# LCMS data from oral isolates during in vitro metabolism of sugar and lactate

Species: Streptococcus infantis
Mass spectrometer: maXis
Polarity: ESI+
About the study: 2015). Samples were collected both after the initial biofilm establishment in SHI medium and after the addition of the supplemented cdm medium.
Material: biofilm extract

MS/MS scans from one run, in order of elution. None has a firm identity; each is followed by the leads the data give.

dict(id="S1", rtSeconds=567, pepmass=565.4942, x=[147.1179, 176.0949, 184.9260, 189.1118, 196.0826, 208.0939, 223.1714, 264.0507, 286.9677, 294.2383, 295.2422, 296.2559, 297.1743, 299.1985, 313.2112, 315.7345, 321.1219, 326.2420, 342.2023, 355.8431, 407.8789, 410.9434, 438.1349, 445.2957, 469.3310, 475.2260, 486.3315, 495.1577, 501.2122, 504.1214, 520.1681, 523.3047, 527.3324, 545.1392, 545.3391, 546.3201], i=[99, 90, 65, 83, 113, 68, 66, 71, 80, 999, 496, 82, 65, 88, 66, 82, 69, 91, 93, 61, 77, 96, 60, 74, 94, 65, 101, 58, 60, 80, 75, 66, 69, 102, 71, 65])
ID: Best ion formula, uncertain: C32H66N2NaO4+. This ion alone may not settle the call.
Peaks:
  m/z 313.2112 C14H30N2NaO4+
  m/z 297.1743 C13H26N2NaO4+
  m/z 294.2383 C16H33NNaO2+
  m/z 223.1714 C14H23O2+
  m/z 189.1118 C9H17O4+
  m/z 147.1179 C11H15+

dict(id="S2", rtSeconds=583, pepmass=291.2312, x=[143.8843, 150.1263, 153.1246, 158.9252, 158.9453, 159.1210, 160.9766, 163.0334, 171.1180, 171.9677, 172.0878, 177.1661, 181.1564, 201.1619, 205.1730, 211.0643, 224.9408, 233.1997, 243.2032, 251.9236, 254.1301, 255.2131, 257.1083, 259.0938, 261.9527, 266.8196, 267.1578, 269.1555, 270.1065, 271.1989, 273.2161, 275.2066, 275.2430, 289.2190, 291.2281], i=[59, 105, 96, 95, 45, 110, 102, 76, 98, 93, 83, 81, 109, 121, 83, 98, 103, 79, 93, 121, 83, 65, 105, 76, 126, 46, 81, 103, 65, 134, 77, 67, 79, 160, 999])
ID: Best ion formula, uncertain: C19H31O2+. This scan alone may not settle the call.

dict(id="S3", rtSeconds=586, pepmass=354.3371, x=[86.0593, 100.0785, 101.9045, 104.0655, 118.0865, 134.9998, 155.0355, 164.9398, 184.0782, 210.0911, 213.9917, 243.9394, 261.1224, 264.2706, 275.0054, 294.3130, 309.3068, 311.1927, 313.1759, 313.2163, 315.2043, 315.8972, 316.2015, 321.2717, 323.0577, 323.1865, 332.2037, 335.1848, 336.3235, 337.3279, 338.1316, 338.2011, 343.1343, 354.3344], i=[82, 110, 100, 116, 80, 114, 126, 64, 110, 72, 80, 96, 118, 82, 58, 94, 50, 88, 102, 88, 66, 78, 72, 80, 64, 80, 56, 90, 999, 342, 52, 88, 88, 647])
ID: Best ion formula, uncertain: C22H44NO2+.
